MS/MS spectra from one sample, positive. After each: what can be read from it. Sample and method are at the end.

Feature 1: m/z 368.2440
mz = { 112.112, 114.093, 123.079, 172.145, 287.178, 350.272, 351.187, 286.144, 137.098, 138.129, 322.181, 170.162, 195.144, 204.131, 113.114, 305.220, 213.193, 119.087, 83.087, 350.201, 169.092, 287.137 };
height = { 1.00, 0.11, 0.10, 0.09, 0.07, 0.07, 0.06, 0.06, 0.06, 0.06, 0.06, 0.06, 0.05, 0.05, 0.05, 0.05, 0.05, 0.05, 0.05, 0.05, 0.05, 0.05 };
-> Tentative composition C20H34NO5+. tR 5.4 min.
Peaks:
112.112 = C7H14N+
119.087 = C9H11+
123.079 = C8H11O+

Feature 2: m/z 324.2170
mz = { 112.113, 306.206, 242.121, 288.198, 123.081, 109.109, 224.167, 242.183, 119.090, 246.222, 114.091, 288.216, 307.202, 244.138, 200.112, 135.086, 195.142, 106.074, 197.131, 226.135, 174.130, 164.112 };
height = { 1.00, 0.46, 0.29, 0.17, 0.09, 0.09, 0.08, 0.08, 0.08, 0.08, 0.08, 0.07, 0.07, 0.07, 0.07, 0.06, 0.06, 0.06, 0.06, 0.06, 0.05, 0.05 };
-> [M+H]+ of C18H29NO4; best candidate, uncertain: Guaiapate, COc1ccccc1OCCOCCOCCN1CCCCC1. tR 5.1 min.
Ranked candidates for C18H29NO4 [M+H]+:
Guaiapate, COc1ccccc1OCCOCCOCCN1CCCCC1: 0.62
not listed: 0.38
Peaks:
112.113 = C7H14N+
114.091 = C6H12NO+
123.081 = C8H11O+
197.131 = C15H17+
246.222 = C17H28N+
288.198 = C18H26NO2+
306.206 = C18H28NO3+

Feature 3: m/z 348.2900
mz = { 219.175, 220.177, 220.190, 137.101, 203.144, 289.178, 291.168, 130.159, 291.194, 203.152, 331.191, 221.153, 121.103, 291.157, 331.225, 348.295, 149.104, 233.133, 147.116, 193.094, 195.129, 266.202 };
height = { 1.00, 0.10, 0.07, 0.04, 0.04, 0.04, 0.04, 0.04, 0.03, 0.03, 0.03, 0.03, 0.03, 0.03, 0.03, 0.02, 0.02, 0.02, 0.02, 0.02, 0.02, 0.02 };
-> Tentative composition C22H38NO2+. tR 7.8 min.
Peaks:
203.144 = C14H19O+
219.175 = C15H23O+

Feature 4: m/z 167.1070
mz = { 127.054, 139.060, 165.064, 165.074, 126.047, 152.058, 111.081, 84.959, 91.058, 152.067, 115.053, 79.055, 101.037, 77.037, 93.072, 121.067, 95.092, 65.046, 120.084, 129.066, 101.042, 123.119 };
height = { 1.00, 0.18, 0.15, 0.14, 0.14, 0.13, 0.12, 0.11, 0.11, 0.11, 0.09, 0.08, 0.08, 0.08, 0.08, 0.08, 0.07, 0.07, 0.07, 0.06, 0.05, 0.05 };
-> Tentative composition C10H15O2+. Some main peaks are unassigned, so the spectrum may be mixed. tR 6.8 min.

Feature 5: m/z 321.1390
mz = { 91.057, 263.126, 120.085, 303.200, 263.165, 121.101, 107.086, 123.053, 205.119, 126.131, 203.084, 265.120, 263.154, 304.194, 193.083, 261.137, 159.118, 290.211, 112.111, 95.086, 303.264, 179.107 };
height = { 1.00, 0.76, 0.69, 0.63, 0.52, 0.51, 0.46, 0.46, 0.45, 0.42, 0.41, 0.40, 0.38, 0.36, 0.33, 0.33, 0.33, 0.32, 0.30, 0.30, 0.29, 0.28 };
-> [M+Na]+ of C18H22N2S; best candidate, uncertain: Vortioxetine, Cc1ccc(Sc2ccccc2N2CCNCC2)c(C)c1. tR 6.1 min.

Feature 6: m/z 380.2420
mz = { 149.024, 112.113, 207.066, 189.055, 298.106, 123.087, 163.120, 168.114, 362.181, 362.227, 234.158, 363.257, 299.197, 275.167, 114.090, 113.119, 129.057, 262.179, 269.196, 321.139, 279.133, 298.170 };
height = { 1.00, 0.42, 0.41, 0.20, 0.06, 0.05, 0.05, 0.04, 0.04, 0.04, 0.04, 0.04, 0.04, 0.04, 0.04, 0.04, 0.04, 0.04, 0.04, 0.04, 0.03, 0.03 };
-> Tentative composition C21H34NO5+. tR 5.3 min.
Peaks:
112.113 = C7H14N+
149.024 = C8H5O3+
189.055 = C11H9O3+
207.066 = C11H11O4+

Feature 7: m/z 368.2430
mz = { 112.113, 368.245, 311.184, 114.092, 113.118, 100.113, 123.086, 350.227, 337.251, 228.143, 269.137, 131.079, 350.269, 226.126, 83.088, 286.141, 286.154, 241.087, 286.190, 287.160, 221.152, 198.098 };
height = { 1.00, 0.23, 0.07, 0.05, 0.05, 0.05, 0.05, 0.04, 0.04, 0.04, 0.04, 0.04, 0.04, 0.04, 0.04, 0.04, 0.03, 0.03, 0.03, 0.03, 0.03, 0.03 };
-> Tentative composition C20H34NO5+. tR 5.1 min.
Peaks:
100.113 = C6H14N+
112.113 = C7H14N+
114.092 = C6H12NO+
311.184 = C17H27O5+
368.245 = C20H34NO5+ (precursor)

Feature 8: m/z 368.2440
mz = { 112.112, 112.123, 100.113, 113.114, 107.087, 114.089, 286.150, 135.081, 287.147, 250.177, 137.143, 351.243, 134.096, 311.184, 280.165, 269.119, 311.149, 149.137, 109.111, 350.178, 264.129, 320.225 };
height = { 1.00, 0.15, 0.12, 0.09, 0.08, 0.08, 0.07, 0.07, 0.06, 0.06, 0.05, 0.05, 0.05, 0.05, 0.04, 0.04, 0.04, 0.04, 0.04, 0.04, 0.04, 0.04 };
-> Tentative composition C20H34NO5+. tR 5.4 min.
Peaks:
100.113 = C6H14N+
107.087 = C8H11+
112.112 = C7H14N+
134.096 = C9H12N+
135.081 = C9H11O+
311.184 = C17H27O5+

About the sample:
Source given for the study: cover crops
Preparation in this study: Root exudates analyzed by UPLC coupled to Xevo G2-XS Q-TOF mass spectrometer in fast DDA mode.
This injection: material: root exudate
Title: CoverCrop RootExudates LCMS/MS DDA
Tags: cover crops
Accession: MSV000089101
